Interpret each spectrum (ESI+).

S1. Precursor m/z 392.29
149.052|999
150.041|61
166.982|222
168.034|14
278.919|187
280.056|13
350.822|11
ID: Likely siloxane background ion. This scan alone may not settle the call. Estimated probability 0.93. Retention time: 4.8 min.

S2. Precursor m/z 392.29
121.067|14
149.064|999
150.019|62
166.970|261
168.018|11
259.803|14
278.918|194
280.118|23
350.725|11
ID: Likely siloxane background ion. This scan alone may not settle the call. Estimated probability 0.93. Retention time: 4.9 min.

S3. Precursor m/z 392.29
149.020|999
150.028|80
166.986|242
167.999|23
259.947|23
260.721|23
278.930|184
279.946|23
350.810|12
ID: Likely siloxane background ion. This scan alone may not settle the call. Estimated probability 0.93. Retention time: 4.8 min.

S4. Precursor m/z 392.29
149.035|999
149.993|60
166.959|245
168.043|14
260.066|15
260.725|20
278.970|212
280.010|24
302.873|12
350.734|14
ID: Likely siloxane background ion. This scan alone may not settle the call. Estimated probability 0.93. Retention time: 4.8 min.

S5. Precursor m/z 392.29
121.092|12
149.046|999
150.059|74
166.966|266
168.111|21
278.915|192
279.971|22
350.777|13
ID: Likely siloxane background ion. Estimated probability 0.95. Retention time: 4.7 min.

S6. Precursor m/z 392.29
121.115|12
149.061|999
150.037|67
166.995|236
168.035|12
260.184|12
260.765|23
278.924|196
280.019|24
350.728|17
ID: Likely siloxane background ion. This scan alone may not settle the call. Estimated probability 0.93. Retention time: 4.9 min.

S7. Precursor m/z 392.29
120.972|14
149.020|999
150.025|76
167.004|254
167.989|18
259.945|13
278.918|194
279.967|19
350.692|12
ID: Likely siloxane background ion. This scan alone may not settle the call. Estimated probability 0.93. Retention time: 4.7 min.

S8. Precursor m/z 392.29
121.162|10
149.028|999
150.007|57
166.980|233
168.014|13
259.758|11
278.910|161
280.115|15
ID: Likely siloxane background ion. This scan alone may not settle the call. Estimated probability 0.93. Retention time: 5.0 min.

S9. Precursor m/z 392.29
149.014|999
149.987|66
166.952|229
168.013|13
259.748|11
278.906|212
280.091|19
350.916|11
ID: Likely siloxane background ion. This scan alone may not settle the call. Estimated probability 0.93. Retention time: 4.8 min.

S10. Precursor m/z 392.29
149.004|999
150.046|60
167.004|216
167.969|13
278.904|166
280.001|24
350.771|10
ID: Likely siloxane background ion. This scan alone may not settle the call. Estimated probability 0.93. Retention time: 4.9 min.

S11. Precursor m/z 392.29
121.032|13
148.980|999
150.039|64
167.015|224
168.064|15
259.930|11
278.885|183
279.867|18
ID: Likely siloxane background ion. This scan alone may not settle the call. Estimated probability 0.93. Retention time: 4.8 min.

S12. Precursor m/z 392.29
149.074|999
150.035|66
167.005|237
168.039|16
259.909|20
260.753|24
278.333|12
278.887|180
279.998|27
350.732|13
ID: Likely siloxane background ion. This scan alone may not settle the call. Estimated probability 0.93. Retention time: 4.9 min.

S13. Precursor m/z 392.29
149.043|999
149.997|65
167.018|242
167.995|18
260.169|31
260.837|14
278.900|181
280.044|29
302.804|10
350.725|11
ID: Likely siloxane background ion. This scan alone may not settle the call. Estimated probability 0.93. Retention time: 4.9 min.

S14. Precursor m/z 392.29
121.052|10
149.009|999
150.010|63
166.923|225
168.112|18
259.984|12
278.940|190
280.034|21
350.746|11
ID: Likely siloxane background ion. This scan alone may not settle the call. Estimated probability 0.93. Retention time: 5.0 min.

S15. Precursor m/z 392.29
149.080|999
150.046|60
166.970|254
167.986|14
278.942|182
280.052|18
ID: Likely siloxane background ion. This scan alone may not settle the call. Estimated probability 0.93. Retention time: 5.0 min.

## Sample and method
Sample origin: Thalassiosira pseudonana
Instrument: Thermo Scientific LTQ FT Ultra
Preparation in this study: Extracts reconstituted in 90:10 water:acetonitrile; reverse-phase Synergi Fusion-RP column; LTQ FT Ultra, ESI positive, m/z 100-1000.
Method: reverse phase LC, LTQ FT Ultra, ESI positive
Extract: 90:10 water:acetonitrile
Study: MetaboLights MTBLS144 - GNPS Dissolved organic matter produced by Thalassiosira pseudonana
Keywords: Thalassiosira pseudonana
